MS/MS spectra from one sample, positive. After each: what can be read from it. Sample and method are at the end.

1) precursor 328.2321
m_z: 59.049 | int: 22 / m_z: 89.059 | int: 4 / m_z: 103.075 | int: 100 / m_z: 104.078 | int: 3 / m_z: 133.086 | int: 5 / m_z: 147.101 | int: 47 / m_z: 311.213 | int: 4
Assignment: Tentatively COCCOCCOCCOCCOCCOCCOC or a related isomer (C14H30O7, [M+NH4]+). Class: Organooxygen compounds. Retention 244 s.
Chance of each structure for C14H30O7 [M+NH4]+: COCCOCCOCCOCCOCCOCCOC (0.32) | COCCOCCOCCOCCCOCCOCCO (0.06) | OCCOCCOCCCOCCCOCCOCCO (0.05) | not listed (0.57)
Annotated peaks: 59.049: C3H7O+ | 103.075: C5H11O2+ | 133.086: C6H13O3+ | 147.101: C7H15O3+

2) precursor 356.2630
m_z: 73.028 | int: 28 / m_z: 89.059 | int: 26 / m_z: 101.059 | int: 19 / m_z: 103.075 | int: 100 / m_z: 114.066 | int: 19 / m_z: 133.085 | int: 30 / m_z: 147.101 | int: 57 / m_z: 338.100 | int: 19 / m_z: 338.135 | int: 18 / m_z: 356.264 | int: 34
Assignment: Likely formula C16H34O7 ([M+NH4]+, ion C16H38NO7+). Class: Organooxygen compounds. This scan alone may not settle the call. Retention 246 s.
Annotated peaks: 73.028: C3H5O2+ | 89.059: C4H9O2+ | 101.059: C5H9O2+ | 103.075: C5H11O2+ | 133.085: C6H13O3+ | 147.101: C7H15O3+ | 356.264: precursor

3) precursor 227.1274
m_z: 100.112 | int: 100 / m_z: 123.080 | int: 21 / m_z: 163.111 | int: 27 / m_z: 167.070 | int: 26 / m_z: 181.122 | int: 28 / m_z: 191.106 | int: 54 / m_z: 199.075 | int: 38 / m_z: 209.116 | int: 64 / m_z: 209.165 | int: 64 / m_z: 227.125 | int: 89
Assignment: Mass differences fit H2O to 209.116, 2 H2O to 191.106, CH2O2 to 181.122, CH2O2 + H2O to 163.111. By mass alone: 167.070 C9H11O3+, 163.111 C11H15O+, 123.080 C8H11O+. Retention 270 s.

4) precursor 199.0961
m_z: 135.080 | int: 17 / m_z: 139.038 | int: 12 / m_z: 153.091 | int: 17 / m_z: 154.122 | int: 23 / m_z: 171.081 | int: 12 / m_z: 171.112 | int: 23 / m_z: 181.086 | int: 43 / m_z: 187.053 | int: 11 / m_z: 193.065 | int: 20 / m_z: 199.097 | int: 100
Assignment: Mass differences fit H2O to 181.086, CH2O2 to 153.091, CH2O2 + H2O to 135.080. By mass alone: 153.091 C9H13O2+, 139.038 C7H7O3+, 135.080 C9H11O+. Retention 194 s.

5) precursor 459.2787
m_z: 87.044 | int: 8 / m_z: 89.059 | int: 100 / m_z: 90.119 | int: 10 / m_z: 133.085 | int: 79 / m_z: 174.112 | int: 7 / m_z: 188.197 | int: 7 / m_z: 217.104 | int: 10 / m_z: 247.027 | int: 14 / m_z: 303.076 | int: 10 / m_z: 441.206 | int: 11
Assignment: Likely decaethylene glycol, OCCOCCOCCOCCOCCOCCOCCOCCOCCOCCO (C20H42O11, [M+H]+). This scan alone may not settle the call. Retention 222 s.
Chance of each structure for C20H42O11 [M+H]+: decaethylene glycol, OCCOCCOCCOCCOCCOCCOCCOCCOCCOCCO (0.75) | not listed (0.25)
Annotated peaks: 87.044: C4H7O2+ | 89.059: C4H9O2+ | 133.085: C6H13O3+

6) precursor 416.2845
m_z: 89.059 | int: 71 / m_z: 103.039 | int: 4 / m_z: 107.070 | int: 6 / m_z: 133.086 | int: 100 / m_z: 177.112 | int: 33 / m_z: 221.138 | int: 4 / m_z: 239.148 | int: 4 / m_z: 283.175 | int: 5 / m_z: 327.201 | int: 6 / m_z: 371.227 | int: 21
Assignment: Likely formula C18H38O9 ([M+NH4]+, ion C18H42NO9+). Class: Organooxygen compounds. Retention 192 s.
Chance of each structure for C18H38O9 [M+NH4]+: 3,6,9,12,15,18,21,24-octaoxahexacosan-1-ol, CCOCCOCCOCCOCCOCCOCCOCCOCCO (0.41) | not listed (0.59)
Annotated peaks: 89.059: C4H9O2+ | 103.039: C4H7O3+ | 107.070: C4H11O3+ | 133.086: C6H13O3+ | 177.112: C8H17O4+ | 283.175: C12H27O7+ | 327.201: C14H31O8+ (loss of C4H11NO) | 371.227: C16H35O9+ (loss of C2H7N)

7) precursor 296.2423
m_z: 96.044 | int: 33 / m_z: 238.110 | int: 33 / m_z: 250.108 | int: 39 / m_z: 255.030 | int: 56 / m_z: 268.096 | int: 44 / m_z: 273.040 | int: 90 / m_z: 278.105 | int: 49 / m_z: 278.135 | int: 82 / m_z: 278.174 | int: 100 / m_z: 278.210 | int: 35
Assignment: By mass alone: 96.044 C5H6NO+. Retention 253 s.

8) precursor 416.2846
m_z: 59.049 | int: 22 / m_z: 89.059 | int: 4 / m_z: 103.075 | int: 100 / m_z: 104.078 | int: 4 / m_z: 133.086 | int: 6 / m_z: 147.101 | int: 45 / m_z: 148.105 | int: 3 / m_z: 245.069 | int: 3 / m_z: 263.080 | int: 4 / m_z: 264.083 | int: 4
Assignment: Likely COCCOCCOCCOCCOCCOCCOCCOCCOC (C18H38O9, [M+NH4]+). Retention 272 s.
Chance of each structure for C18H38O9 [M+NH4]+: COCCOCCOCCOCCOCCOCCOCCOCCOC (0.78) | not listed (0.22)
Annotated peaks: 59.049: C3H7O+ | 89.059: C4H9O2+ | 103.075: C5H11O2+ | 133.086: C6H13O3+ | 147.101: C7H15O3+

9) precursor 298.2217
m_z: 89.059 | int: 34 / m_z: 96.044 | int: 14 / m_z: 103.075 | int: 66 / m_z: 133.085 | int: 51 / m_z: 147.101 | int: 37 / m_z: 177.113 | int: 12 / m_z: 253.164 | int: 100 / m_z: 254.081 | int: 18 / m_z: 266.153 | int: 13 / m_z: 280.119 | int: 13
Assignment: Likely formula C13H28O6 ([M+NH4]+, ion C13H32NO6+). Class: Organooxygen compounds. Retention 176 s.
Annotated peaks: 89.059: C4H9O2+ | 103.075: C5H11O2+ | 133.085: C6H13O3+ | 147.101: C7H15O3+ | 253.164: C11H25O6+ (loss of C2H7N)

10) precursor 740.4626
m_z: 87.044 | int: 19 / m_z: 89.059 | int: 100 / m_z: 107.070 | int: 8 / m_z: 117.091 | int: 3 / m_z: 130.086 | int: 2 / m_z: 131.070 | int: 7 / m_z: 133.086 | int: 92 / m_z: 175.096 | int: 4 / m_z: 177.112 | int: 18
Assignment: Likely HO-PEG16-OH, OCCOCCOCCOCCOCCOCCOCCOCCOCCOCCOCCOCCOCCOCCOCCOCCO (C32H66O17, [M+NH4]+). Retention 273 s.
Chance of each structure for C32H66O17 [M+NH4]+: HO-PEG16-OH, OCCOCCOCCOCCOCCOCCOCCOCCOCCOCCOCCOCCOCCOCCOCCOCCO (0.84) | not listed (0.16)
Annotated peaks: 87.044: C4H7O2+ | 89.059: C4H9O2+ | 107.070: C4H11O3+ | 131.070: C6H11O3+ | 133.086: C6H13O3+ | 175.096: C8H15O4+ | 177.112: C8H17O4+

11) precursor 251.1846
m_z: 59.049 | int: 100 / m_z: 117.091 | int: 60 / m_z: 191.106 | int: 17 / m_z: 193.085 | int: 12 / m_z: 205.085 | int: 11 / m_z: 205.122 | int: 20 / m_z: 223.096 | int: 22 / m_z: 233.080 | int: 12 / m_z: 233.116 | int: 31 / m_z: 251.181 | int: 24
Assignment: Tentatively Tetrapropylene glycol, CC(O)COC(C)COC(C)COC(C)CO or a related isomer (C12H26O5, [M+H]+). Class: Organooxygen compounds. Retention 248 s.
Chance of each structure for C12H26O5 [M+H]+: Tetrapropylene glycol, CC(O)COC(C)COC(C)COC(C)CO (0.26) | CC(O)COCC(C)OC(C)COCC(C)O (0.11) | not listed (0.63)
Annotated peaks: 59.049: C3H7O+ | 117.091: C6H13O2+

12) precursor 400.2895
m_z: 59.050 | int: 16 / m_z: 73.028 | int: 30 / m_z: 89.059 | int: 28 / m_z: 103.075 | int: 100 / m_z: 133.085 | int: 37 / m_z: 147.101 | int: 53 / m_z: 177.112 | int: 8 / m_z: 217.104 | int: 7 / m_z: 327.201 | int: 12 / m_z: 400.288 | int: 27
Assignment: By mass alone: 147.101 C7H15O3+, 133.085 C6H13O3+, 103.075 C5H11O2+, 89.059 C4H9O2+, 73.028 C3H5O2+. Retention 260 s.

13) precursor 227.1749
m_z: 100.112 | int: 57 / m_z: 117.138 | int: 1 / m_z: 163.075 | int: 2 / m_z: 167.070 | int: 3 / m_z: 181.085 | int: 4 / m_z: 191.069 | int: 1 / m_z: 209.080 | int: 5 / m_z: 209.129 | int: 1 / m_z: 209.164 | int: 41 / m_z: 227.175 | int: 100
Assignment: Tentatively 1,8-diazacyclotetradecane-2,7-dione, O=C1CCCCC(=O)NCCCCCCN1 (C12H22N2O2, [M+H]+). Retention 158 s.
Chance of each structure for C12H22N2O2 [M+H]+: 1,8-diazacyclotetradecane-2,7-dione, O=C1CCCCC(=O)NCCCCCCN1 (0.62) | not listed (0.38)
Annotated peaks: 100.112: C6H14N+ | 209.164: C12H21N2O+ (loss of H2O) | 227.175: precursor

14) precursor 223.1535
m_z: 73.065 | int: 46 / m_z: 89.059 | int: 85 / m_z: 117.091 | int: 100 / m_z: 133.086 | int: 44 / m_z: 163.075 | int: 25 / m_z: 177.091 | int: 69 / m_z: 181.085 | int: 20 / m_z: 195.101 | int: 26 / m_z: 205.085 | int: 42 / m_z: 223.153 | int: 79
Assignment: Likely 3,6,9,12-Tetraoxatetradecan-1-ol, CCOCCOCCOCCOCCO (C10H22O5, [M+H]+). Class: Organooxygen compounds. Retention 191 s.
Chance of each structure for C10H22O5 [M+H]+: 3,6,9,12-Tetraoxatetradecan-1-ol, CCOCCOCCOCCOCCO (0.72) | not listed (0.28)
Annotated peaks: 73.065: C4H9O+ | 89.059: C4H9O2+ | 117.091: C6H13O2+ | 133.086: C6H13O3+ (loss of C4H10O2) | 223.153: precursor

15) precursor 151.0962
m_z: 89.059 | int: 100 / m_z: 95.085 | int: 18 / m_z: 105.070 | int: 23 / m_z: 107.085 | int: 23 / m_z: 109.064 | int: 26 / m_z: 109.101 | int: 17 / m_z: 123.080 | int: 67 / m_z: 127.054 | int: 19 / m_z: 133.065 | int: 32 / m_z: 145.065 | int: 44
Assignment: Ion formula C6H15O4+; adduct and structure open. Possibly formed in the source. Retention 286 s.

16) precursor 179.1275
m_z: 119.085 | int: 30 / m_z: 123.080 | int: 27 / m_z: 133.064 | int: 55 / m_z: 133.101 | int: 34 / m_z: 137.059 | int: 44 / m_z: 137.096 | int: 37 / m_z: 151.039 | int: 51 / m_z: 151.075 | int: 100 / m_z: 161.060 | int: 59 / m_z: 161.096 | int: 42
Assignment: Ion formula C8H19O4+; adduct and structure open. Retention 166 s.

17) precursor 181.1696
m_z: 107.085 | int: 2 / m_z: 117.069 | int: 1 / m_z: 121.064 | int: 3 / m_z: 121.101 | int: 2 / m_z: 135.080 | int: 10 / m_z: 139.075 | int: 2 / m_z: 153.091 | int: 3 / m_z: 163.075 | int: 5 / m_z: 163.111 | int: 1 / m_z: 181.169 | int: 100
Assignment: By mass alone: 121.101 C9H13+, 107.085 C8H11+. Retention 227 s.

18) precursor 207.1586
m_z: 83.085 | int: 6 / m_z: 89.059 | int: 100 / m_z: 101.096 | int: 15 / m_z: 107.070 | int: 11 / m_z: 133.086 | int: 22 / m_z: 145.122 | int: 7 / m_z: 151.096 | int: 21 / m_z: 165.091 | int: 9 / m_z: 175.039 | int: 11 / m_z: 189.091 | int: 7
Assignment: Tentatively Triethylene glycol monobutyl ether, CCCCOCCOCCOCCO (C10H22O4, [M+H]+). Class: Organooxygen compounds. Retention 287 s.
Chance of each structure for C10H22O4 [M+H]+: Triethylene glycol monobutyl ether, CCCCOCCOCCOCCO (0.64) | not listed (0.36)
Annotated peaks: 83.085: C6H11+ | 89.059: C4H9O2+ | 101.096: C6H13O+ | 107.070: C4H11O3+ | 133.086: C6H13O3+ (loss of C4H10O) | 145.122: C8H17O2+ (loss of C2H6O2) | 151.096: C6H15O4+ (loss of C4H8)

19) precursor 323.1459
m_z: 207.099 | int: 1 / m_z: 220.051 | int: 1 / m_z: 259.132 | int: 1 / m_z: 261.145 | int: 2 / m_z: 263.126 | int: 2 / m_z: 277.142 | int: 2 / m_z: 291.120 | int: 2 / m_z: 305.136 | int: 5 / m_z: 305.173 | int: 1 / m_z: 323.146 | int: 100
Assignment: Ion formula C15H24NaO6+; adduct and structure open. This scan alone may not settle the call. Retention 290 s.

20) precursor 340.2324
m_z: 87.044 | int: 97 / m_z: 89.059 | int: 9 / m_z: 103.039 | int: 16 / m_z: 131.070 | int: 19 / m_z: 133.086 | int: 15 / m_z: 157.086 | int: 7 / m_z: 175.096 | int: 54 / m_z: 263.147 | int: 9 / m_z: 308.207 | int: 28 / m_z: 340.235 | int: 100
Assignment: Candidate ion formulas, none certain: C15H34NO7+ 0.59. If C15H34NO7+: main product ions: 308.207 C14H30NO6+, 263.147 C12H23O6+, 175.096 C8H15O4+, 157.086 C8H13O3+, 133.086 C6H13O3+, 131.070 C6H11O3+, 103.039 C4H7O3+, 89.059 C4H9O2+, 87.044 C4H7O2+. Mass differences fit CH4O to 308.207. Retention 215 s.

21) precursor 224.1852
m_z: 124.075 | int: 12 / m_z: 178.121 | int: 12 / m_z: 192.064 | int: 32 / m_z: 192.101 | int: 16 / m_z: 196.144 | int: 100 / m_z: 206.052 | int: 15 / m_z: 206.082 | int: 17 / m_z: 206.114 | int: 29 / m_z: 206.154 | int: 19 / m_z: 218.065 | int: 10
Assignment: Ion formula C10H26NO4+; adduct and structure open. Another ion of the same compound would help confirm this. Retention 288 s.

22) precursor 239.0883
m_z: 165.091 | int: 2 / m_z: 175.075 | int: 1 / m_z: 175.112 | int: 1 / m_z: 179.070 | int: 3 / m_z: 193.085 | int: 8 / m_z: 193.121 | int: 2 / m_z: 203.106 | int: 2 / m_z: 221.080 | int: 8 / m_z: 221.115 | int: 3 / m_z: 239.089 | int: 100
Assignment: Ion formula C10H16NaO5+; adduct and structure open. Another ion of the same compound would help confirm this. Retention 195 s.

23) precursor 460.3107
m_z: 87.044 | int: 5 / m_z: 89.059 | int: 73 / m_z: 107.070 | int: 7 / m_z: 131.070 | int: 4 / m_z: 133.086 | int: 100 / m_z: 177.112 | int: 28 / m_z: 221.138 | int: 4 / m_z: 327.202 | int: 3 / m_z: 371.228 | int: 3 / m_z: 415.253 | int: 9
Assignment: Tentatively PEG-10EO, CCOCCOCCOCCOCCOCCOCCOCCOCCOCCO (C20H42O10, [M+NH4]+). Class: Organooxygen compounds. Retention 205 s.
Chance of each structure for C20H42O10 [M+NH4]+: PEG-10EO, CCOCCOCCOCCOCCOCCOCCOCCOCCOCCO (0.54) | not listed (0.46)
Annotated peaks: 87.044: C4H7O2+ | 89.059: C4H9O2+ | 107.070: C4H11O3+ | 133.086: C6H13O3+ | 177.112: C8H17O4+ | 415.253: C18H39O10+ (loss of C2H7N)

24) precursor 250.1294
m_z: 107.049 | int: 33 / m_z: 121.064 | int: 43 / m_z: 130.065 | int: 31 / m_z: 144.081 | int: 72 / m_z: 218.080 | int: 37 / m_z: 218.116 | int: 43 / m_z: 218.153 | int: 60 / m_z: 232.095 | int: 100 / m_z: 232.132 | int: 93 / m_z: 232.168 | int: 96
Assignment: By mass alone: 144.081 C10H10N+, 130.065 C9H8N+. Retention 213 s.

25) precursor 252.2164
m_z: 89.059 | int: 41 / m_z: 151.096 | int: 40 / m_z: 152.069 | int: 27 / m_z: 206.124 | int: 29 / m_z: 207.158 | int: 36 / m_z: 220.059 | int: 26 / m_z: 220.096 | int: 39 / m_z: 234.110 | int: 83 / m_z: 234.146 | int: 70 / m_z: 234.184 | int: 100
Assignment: Ion formula C12H30NO4+; adduct and structure open. This scan alone may not settle the call. Retention 288 s.

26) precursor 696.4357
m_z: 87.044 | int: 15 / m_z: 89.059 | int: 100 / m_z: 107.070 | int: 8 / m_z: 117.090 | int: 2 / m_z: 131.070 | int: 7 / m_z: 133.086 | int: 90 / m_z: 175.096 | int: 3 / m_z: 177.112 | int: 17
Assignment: Likely HO-PEG15-OH, OCCOCCOCCOCCOCCOCCOCCOCCOCCOCCOCCOCCOCCOCCOCCO (C30H62O16, [M+NH4]+). Class: Organooxygen compounds. Retention 265 s.
Chance of each structure for C30H62O16 [M+NH4]+: HO-PEG15-OH, OCCOCCOCCOCCOCCOCCOCCOCCOCCOCCOCCOCCOCCOCCOCCO (0.89) | not listed (0.11)
Annotated peaks: 87.044: C4H7O2+ | 89.059: C4H9O2+ | 107.070: C4H11O3+ | 131.070: C6H11O3+ | 133.086: C6H13O3+ | 177.112: C8H17O4+

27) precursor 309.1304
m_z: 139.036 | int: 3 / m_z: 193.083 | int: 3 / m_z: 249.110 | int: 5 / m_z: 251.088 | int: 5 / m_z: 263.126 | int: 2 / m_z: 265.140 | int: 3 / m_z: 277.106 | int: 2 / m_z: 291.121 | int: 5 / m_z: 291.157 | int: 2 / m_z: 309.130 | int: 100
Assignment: Likely formula C14H22O6 ([M+Na]+, ion C14H22NaO6+). This scan alone may not settle the call. Retention 271 s.
Annotated peaks: 139.036: C5H8NaO3+ | 193.083: C9H14NaO3+ | 249.110: C12H18NaO4+ (loss of C2H4O2) | 251.088: C11H16NaO5+ (loss of C3H6O) | 265.140: C13H22NaO4+ (loss of CO2) | 309.130: precursor

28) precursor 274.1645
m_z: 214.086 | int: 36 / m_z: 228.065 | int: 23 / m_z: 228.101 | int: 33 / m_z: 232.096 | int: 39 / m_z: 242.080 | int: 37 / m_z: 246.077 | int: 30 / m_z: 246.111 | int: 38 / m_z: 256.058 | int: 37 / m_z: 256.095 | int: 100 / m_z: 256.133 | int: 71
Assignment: No confident match or formula. Retention 173 s.

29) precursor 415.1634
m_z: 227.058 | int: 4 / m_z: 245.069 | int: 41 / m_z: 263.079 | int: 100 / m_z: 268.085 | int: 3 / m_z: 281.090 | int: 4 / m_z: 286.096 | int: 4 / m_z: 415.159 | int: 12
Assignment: Reads as metal adduct ion. Retention 271 s.

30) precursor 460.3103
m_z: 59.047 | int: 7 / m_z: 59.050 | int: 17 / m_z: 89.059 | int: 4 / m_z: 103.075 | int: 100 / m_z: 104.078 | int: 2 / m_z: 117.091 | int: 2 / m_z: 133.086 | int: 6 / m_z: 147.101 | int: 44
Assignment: Likely COCCOCCOCCOCCOCCOCCOCCOCCOCCOC (C20H42O10, [M+NH4]+). Class: Organooxygen compounds. Retention 283 s.
Chance of each structure for C20H42O10 [M+NH4]+: COCCOCCOCCOCCOCCOCCOCCOCCOCCOC (0.73) | not listed (0.27)
Annotated peaks: 59.050: C3H7O+ | 89.059: C4H9O2+ | 103.075: C5H11O2+ | 133.086: C6H13O3+ | 147.101: C7H15O3+

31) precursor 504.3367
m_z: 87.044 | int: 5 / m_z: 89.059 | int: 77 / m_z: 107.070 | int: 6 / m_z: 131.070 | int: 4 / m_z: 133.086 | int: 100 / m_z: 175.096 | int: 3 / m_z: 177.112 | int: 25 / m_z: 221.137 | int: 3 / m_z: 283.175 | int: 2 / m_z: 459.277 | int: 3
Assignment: Tentatively CCOCCOCCOCCOCCOCCOCCOCCOCCOCCOCCO (C22H46O11, [M+NH4]+). Retention 217 s.
Chance of each structure for C22H46O11 [M+NH4]+: CCOCCOCCOCCOCCOCCOCCOCCOCCOCCOCCO (0.64) | OCCOCCOCCOCCOCCCCOCCOCCOCCOCCOCCO (0.03) | not listed (0.33)
Annotated peaks: 87.044: C4H7O2+ | 89.059: C4H9O2+ | 107.070: C4H11O3+ | 133.086: C6H13O3+ | 177.112: C8H17O4+

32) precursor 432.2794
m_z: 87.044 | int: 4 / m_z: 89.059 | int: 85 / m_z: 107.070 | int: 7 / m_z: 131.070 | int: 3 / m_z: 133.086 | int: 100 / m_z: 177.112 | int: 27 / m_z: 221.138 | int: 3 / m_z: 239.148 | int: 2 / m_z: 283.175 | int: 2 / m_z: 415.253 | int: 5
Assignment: Likely Nonaethylene glycol, OCCOCCOCCOCCOCCOCCOCCOCCOCCO (C18H38O10, [M+NH4]+). Class: Organooxygen compounds. Retention 204 s.
Chance of each structure for C18H38O10 [M+NH4]+: Nonaethylene glycol, OCCOCCOCCOCCOCCOCCOCCOCCOCCO (0.88) | not listed (0.12)
Annotated peaks: 87.044: C4H7O2+ | 89.059: C4H9O2+ | 107.070: C4H11O3+ | 133.086: C6H13O3+ | 177.112: C8H17O4+ | 415.253: C18H39O10+ (loss of NH3)

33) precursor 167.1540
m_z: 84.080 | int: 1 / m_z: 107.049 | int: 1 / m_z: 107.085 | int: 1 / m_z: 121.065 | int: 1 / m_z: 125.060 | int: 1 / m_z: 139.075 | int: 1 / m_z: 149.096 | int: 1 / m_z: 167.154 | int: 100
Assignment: Ion formula C10H19N2+; adduct and structure open. This scan alone may not settle the call. Retention 192 s.

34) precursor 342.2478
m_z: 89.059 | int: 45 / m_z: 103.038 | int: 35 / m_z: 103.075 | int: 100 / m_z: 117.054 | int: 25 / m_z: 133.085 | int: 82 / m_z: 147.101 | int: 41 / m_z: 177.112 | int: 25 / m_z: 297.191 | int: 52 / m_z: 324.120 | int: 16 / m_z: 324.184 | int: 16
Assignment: Likely formula C15H32O7 ([M+NH4]+, ion C15H36NO7+). This scan alone may not settle the call. Retention 201 s.
Annotated peaks: 89.059: C4H9O2+ | 103.038: C4H7O3+ | 103.075: C5H11O2+ | 117.054: C5H9O3+ | 133.085: C6H13O3+ | 147.101: C7H15O3+ | 177.112: C8H17O4+ | 297.191: C13H29O7+ (loss of C2H7N)

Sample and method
Source given for the study: environmental samples
MS platform: LTQ Orbitrap Elite
Material: sea spray aerosol on filter
Data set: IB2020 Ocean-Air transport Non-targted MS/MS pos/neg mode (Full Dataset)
